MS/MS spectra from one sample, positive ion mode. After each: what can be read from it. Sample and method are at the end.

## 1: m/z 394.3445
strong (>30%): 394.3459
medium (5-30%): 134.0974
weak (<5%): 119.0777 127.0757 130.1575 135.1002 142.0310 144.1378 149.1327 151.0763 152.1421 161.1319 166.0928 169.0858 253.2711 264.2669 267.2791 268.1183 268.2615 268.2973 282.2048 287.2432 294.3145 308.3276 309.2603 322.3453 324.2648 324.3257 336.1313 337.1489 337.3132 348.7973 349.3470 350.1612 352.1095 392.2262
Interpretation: Best ion formula, uncertain: C28H44N+. A better scan would help confirm this. RT 605 s.

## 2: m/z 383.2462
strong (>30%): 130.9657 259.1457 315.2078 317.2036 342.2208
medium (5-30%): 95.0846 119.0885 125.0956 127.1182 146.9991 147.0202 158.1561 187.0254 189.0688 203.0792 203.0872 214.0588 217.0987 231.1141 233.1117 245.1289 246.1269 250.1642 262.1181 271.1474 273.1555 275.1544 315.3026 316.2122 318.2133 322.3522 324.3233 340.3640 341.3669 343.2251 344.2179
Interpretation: Best ion formula, uncertain: C27H31N2+. A better scan would help confirm this. RT 606 s.

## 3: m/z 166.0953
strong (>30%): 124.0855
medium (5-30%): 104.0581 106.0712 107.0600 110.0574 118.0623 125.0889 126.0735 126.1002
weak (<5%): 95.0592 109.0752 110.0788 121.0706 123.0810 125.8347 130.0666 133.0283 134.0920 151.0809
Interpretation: Best ion formula, uncertain: C8H12N3O+. A better scan would help confirm this. Confidence 0.60. RT 611 s.
Assigned peaks: m/z 95.0592 C5H7N2+ (loss of C3H5NO) | m/z 107.0600 C6H7N2+ (loss of C2H5NO) | m/z 109.0752 C6H9N2+ (loss of C2H3NO) | m/z 124.0855 C6H10N3+ (loss of C2H2O)

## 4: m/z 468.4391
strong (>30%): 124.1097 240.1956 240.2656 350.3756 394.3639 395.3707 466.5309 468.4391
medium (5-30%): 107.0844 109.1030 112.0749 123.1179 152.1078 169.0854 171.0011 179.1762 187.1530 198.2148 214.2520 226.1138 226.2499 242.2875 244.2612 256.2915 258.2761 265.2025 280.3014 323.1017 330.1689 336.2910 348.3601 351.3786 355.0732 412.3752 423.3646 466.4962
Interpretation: Best ion formula, uncertain: C29H58NO3+. Some main peaks are unassigned, so the spectrum may be mixed. RT 610 s.

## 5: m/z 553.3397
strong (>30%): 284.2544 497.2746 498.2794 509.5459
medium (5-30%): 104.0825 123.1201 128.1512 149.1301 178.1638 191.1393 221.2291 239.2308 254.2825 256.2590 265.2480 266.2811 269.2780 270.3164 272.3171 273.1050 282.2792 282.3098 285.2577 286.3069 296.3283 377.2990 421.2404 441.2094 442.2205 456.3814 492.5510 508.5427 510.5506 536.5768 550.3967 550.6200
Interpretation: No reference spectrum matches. No confident formula. By mass alone: 104.0825 C3H10N3O+. RT 603 s.

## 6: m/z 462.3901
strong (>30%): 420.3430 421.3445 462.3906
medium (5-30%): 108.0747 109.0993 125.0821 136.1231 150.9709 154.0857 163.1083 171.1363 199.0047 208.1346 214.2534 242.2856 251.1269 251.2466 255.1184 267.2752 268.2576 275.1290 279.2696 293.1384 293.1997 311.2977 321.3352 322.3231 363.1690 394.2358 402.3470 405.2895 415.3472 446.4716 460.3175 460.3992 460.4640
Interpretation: Best ion formula, uncertain: C27H53NNaO3+. This ion alone may not settle the call. Confidence 0.79. RT 602 s.
Assigned peaks: m/z 154.0857 C8H12NO2+ | m/z 163.1083 C9H16NaO+ | m/z 171.1363 C10H19O2+ | m/z 214.2534 C14H32N+ | m/z 420.3430 C24H47NNaO3+ (loss of C3H6) | m/z 462.3906 C27H53NNaO3+ precursor

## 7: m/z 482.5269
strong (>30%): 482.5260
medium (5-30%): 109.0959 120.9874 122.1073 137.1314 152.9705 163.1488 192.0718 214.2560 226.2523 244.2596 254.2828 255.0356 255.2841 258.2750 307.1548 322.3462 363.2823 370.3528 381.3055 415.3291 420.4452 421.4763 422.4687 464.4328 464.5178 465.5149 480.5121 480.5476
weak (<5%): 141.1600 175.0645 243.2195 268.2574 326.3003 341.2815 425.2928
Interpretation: Best ion formula, uncertain: C32H68NO+. A better scan would help confirm this. RT 597 s.

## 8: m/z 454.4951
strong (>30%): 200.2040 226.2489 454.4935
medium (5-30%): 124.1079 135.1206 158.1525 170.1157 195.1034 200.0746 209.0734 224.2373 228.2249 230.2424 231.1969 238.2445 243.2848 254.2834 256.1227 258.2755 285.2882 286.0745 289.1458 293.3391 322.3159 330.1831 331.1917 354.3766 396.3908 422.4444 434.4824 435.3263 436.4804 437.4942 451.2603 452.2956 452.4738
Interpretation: Best ion formula, uncertain: C30H64NO+. A better scan would help confirm this. Some main peaks are unassigned, so the spectrum may be mixed. RT 598 s.

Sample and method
Organism or sample type: Homo sapiens
MS platform: maXis
Dose: pH 6
Treatment: culture in medium at set pH
Material: cystic fibrosis sputum
Clinical group: cystic fibrosis
Title: WinCF pH Experiment Dec 2015
Keywords: Cystic Fibrosis
